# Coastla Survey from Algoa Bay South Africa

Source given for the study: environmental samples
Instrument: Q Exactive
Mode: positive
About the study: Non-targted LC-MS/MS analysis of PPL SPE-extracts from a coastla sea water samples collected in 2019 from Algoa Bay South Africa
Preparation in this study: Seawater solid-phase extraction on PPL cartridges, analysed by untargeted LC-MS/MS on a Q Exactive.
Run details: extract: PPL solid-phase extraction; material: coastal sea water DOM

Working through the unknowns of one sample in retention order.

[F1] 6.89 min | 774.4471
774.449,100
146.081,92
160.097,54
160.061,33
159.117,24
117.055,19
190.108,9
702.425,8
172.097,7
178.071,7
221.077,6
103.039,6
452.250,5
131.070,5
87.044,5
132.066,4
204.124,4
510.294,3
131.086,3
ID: Fragments with one fitting formula: 172.097 C8H14NO3+, 160.097 C7H14NO3+, 160.061 C6H10NO4+, 159.117 C12H15+, 146.081 C6H12NO3+, 131.070 C6H11O3+, 117.055 C5H9O3+, 103.039 C4H7O3+.

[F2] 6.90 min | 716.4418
160.097,100 "C7H14NO3+"
716.443,97 "precursor"
117.055,26 "C5H9O3+"
146.081,9 "C6H12NO3+"
204.123,6 "C9H18NO4+"
186.112,6 "C9H16NO3+"
408.223,4
86.061,3
172.096,3
ID: Tentative composition C33H66NO15+. This ion alone may not settle the call. Confidence 0.63.

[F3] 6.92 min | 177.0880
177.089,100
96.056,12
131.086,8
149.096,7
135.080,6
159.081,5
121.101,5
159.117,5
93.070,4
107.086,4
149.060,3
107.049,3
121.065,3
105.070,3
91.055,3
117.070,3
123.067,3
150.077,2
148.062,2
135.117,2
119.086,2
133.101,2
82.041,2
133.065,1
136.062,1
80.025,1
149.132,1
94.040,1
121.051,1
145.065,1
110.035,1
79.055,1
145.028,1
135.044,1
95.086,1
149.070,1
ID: Neutral losses: HCN to 150.077. Fragments with one fitting formula: 150.077 C6H8N5+, 148.062 C6H6N5+, 136.062 C5H6N5+, 135.080 C9H11O+, 123.067 C5H7N4+, 121.101 C9H13+, 121.065 C8H9O+, 121.051 C5H5N4+, 110.035 C4H4N3O+, 107.086 C8H11+, 107.049 C7H7O+, 96.056 C4H6N3+, 95.086 C7H11+, 94.040 C4H4N3+, 93.070 C7H9+, 82.041 C3H4N3+, 79.055 C6H7+.

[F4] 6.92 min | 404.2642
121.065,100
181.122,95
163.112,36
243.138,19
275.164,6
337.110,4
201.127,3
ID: Tentative formulas, best first: C20H38NO7+ (score 0.74, explains 77%). Under C20H38NO7+: peaks explained: 275.164 C17H23O3+, 181.122 C11H17O2+, 163.112 C11H15O+, 121.065 C8H9O+.

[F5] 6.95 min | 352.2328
145.086,100 "C7H13O3+"
115.076,45 "C6H11O2+"
97.065,13 "C6H9O+"
87.045,10 "C4H7O2+"
ID: C16H34NO7+; most likely C16H30O7 as [M+NH4]+. No structure assigned. Confidence 0.88.

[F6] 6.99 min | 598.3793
598.380,100 "precursor"
84.081,15 "C5H10N+"
145.086,11 "C7H13O3+"
218.102,8 "C9H16NO5+"
87.045,8 "C4H7O2+"
160.133,5 "C8H18NO2+"
117.055,4 "C5H9O3+"
160.097,4 "C7H14NO3+"
262.129,3 "C11H20NO6+"
246.170,3 "C12H24NO4+"
102.092,3 "C5H12NO+"
190.107,3 "C8H16NO4+"
244.117,2
320.207,2 "C15H30NO6+"
304.211,2
85.065,1 "C5H9O+"
378.249,1 "C18H36NO7+"
88.076,1 "C4H10NO+"
86.097,1 "C5H12N+"
95.050,1 "C6H7O+"
123.081,1 "C8H11O+"
165.091,1 "C10H13O2+"
109.065,1 "C7H9O+"
188.129,1 "C9H18NO3+"
107.086,1 "C8H11+"
109.102,1 "C8H13+"
135.080,1 "C9H11O+"
131.070,1 "C6H11O3+"
119.086,1 "C9H11+"
125.060,1 "C7H9O2+"
137.096,1 "C9H13O+"
105.070,1 "C8H9+"
83.050,1 "C5H7O+"
111.044,1 "C6H7O2+"
121.065,1 "C8H9O+"
159.117,1 "C12H15+"
ID: Tentative composition C28H56NO12+. Confidence 0.57.
Possible structures (probability): CCOC(=O)CCOCCOCCOCCOCCOCCOCCOCCOCCOCCOC1CCNCC1 as [M+H]+ (0.18); C#CCOCCOCCOCCOCCOCCOCCOCCOCCOCCOCCC(=O)OC(C)(C)C as [M+NH4]+ (0.07); other (0.75)

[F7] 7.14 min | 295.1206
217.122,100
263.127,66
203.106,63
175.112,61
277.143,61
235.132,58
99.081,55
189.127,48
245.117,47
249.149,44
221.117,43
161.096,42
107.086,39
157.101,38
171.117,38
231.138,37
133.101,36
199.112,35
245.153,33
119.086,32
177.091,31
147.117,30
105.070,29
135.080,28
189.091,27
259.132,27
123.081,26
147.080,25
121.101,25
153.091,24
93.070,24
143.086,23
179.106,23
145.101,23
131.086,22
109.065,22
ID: Fragments with one fitting formula: 171.117 C13H15+, 161.096 C11H13O+, 157.101 C12H13+, 147.117 C11H15+, 145.101 C11H13+, 143.086 C11H11+, 135.080 C9H11O+, 133.101 C10H13+, 131.086 C10H11+, 123.081 C8H11O+, 121.101 C9H13+, 119.086 C9H11+, 109.065 C7H9O+, 107.086 C8H11+, 105.070 C8H9+, 99.081 C6H11O+, 93.070 C7H9+.

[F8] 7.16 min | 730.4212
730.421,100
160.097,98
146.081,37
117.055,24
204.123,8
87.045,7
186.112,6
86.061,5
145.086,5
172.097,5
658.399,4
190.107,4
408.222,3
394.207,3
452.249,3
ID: Tentative formulas, best first: C37H66NO9P2+ (score 0.63, explains 100%). The first would be C37H65NO9P2 as [M+H]+. Under C37H66NO9P2+: fragment formulas: 658.399 C34H62NO7P2+, 204.123 C9H18NO4+, 186.112 C9H16NO3+, 172.097 C8H14NO3+, 160.097 C7H14NO3+, 146.081 C6H12NO3+, 145.086 C7H13O3+, 117.055 C5H9O3+, 87.045 C4H7O2+, 86.061 C4H8NO+.

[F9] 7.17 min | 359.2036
177.088,100
207.099,31 "C7H15N2O5+"
ID: Composition C14H27N6O5+; not identified further. Likely class: Organonitrogen compounds. Confidence 0.97.
Possible structures for C14H28N6O6 [M+H-H2O]+ (probability): COCN(CO)c1nc(N(COC)COC)nc(N(COC)COC)n1 (0.30); other (0.70)

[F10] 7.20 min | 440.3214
115.076,100 "C6H11O2+"
117.091,47 "C6H13O2+"
131.070,32 "C6H11O3+"
97.065,25 "C6H9O+"
175.133,18 "C9H19O3+"
145.086,17 "C7H13O3+"
405.190,10
163.112,7 "C11H15O+"
117.055,7 "C5H9O3+"
173.117,7 "C9H17O3+"
373.164,6
345.170,6
109.065,6 "C7H9O+"
387.179,6
327.159,6
107.086,5 "C8H11+"
391.177,5
121.101,5 "C9H13+"
95.086,5 "C7H11+"
233.174,5
359.185,5
101.060,5 "C5H9O2+"
191.107,5 "C12H15O2+"
231.159,5 "C12H23O4+"
377.197,5
145.101,5 "C11H13+"
87.045,4 "C4H7O2+"
299.164,4
123.081,4 "C8H11O+"
151.075,4 "C9H11O2+"
405.151,4
423.209,4
119.086,4 "C9H11+"
135.080,4 "C9H11O+"
173.096,4 "C12H13O+"
159.117,4
ID: C21H46NO8+; most likely C21H42O8 as [M+NH4]+. No structure assigned. Confidence 0.87.

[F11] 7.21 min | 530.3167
131.070,100 "C6H11O3+"
117.055,84 "C5H9O3+"
145.086,14 "C7H13O3+"
89.060,9 "C4H9O2+"
175.097,7 "C8H15O4+"
87.045,7 "C4H7O2+"
161.081,6 "C7H13O4+"
133.086,3
117.091,3
ID: C23H48NO12+; most likely C23H44O12 as [M+NH4]+. No structure assigned. Likely class: Carboxylic acids and derivatives. Confidence 0.90.
Possible structures (probability): COC(=O)COCCOCCOCCOCCOCCOCCOCCOCC(=O)OC(C)(C)C as [M+NH4]+ (0.16); CCOC(=O)CCOCCOCCOCCOCCOCCOCCOCCOCCC(=O)OC as [M+NH4]+ (0.08); NCCOCCOCCOCCOCCOCCOCCOCCOCCOCCOCCC(=O)O as [M+H]+ (0.06); COC(=O)COCCOCCOCCOCCOCCOCCOCCOCCOCCOCCN as [M+H]+ (0.05); C=COCCOCCOCCOCCOCCOCCOCCOCCOCCOCC(=O)OC as [M+NH4]+ (0.03); other (0.62)

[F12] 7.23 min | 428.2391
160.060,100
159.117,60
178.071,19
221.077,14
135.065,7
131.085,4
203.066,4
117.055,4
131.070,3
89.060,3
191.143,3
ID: Fragments with one fitting formula: 159.117 C12H15+, 135.065 C5H11O4+.

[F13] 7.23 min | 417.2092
417.209,100 "precursor"
359.204,24 "C16H32NaO7+ loss of C2H2O2"
345.188,20 "C15H30NaO7+ loss of C3H4O2"
399.199,4 "C18H32NaO8+ loss of H2O"
135.081,2 "C9H11O+"
147.080,1 "C10H11O+"
136.084,1
151.074,1 "C7H12NaO2+"
107.086,1 "C8H11+"
170.081,1
194.089,1
193.086,1
133.101,1
119.086,1
116.071,1
93.070,1
148.084,1
121.101,1
123.081,1
161.096,1
ID: C18H34NaO9+; most likely C18H34O9 as [M+Na]+. No structure assigned. Likely class: Carboxylic acids and derivatives. This scan alone may not settle the call. Confidence 0.88.
Possible structures for C18H34O9 [M+Na]+ (probability): O=C(O)CCOCCCOCCCOCCCOCCCOCCC(=O)O (in silico) (0.14); C=CCOCCOCCOCCOCCOCCOCCOCCC(=O)O (0.07); other (0.79)

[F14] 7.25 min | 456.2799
131.070,100 "C6H11O3+"
117.055,63 "C5H9O3+"
145.086,23 "C7H13O3+"
103.076,12 "C5H11O2+"
117.091,8 "C6H13O2+"
103.039,6 "C4H7O3+"
189.112,5 "C9H17O4+"
101.060,5 "C5H9O2+"
115.076,4
175.133,3
421.181,3
161.081,3
175.097,3
ID: C20H42NO10+; most likely C20H38O10 as [M+NH4]+. No structure assigned. Confidence 0.74.

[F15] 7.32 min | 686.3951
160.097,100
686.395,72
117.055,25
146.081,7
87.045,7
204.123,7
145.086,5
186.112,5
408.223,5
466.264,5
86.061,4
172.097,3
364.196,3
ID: Tentative formulas, best first: C35H62NO8P2+ (score 0.64, explains 100%). The first would be C35H61NO8P2 as [M+H]+. Under C35H62NO8P2+: fragments: 466.264 C25H42NO3P2+, 204.123 C9H18NO4+, 186.112 C9H16NO3+, 160.097 C7H14NO3+, 146.081 C6H12NO3+, 145.086 C7H13O3+, 117.055 C5H9O3+, 87.045 C4H7O2+.
